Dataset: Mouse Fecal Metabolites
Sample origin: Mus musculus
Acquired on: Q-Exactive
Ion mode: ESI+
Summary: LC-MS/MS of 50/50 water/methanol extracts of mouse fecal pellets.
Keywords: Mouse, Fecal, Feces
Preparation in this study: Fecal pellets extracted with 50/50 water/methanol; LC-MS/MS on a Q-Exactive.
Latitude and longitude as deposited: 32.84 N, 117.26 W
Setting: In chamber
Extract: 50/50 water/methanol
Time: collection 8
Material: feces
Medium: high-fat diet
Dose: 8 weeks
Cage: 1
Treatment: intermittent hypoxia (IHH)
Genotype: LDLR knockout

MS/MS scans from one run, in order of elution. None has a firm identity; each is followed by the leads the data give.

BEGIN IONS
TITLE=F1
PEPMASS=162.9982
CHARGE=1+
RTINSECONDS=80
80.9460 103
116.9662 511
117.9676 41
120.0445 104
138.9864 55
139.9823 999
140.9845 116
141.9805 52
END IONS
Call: Likely inorganic or metal-containing ion. (p = 0.80)

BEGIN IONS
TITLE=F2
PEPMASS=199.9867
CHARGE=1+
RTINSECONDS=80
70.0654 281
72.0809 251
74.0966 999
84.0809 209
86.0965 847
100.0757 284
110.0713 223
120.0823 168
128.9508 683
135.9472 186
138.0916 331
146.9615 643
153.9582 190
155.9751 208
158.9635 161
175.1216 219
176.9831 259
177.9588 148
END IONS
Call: Reads as iron adduct ion (FeC5H8N2O3+). A better scan would help confirm this. (p = 0.81)

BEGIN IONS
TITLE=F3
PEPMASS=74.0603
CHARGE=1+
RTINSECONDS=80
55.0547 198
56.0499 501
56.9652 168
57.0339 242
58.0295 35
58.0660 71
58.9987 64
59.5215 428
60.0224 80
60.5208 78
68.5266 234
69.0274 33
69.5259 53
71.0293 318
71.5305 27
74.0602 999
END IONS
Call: Neutral losses: NH3 to 57.0339, H2O to 56.0499. Tentative composition C3H8NO+. A better scan would help confirm this.

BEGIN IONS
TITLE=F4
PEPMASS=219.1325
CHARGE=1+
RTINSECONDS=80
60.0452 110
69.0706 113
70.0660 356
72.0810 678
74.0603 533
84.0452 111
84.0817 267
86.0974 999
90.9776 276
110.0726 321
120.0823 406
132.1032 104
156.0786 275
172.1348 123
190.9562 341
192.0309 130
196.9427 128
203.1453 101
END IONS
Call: The ion is C9H19N2O4+. A better scan would help confirm this. (p = 0.93)

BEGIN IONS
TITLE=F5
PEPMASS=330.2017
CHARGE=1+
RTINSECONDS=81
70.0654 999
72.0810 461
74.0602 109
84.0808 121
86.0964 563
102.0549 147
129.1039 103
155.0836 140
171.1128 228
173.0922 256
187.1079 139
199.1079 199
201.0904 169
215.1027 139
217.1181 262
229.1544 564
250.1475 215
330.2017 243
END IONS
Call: Likely formula C15H27N3O5 ([M+H]+, ion C15H28N3O5+). (p = 0.85)

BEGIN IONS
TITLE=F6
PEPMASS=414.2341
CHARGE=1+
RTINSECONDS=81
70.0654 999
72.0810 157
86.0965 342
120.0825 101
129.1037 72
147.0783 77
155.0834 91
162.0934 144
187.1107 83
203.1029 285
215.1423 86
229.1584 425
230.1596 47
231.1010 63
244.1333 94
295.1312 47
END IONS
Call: Tentative composition C18H32N5O6+. (p = 0.56)

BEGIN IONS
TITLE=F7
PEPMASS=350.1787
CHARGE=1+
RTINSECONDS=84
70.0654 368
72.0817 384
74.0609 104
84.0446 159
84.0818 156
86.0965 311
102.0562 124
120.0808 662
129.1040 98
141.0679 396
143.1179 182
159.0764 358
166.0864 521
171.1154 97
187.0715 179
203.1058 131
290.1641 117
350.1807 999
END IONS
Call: Tentative composition C15H28NO8+. A better scan would help confirm this. (p = 0.67)

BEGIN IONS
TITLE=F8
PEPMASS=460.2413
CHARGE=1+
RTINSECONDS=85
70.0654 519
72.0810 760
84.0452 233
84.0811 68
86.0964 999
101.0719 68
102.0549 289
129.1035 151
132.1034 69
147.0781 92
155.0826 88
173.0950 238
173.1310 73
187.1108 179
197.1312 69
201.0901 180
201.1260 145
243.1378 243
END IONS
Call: Likely formula C19H33N5O8 ([M+H]+, ion C19H34N5O8+). (p = 0.85)
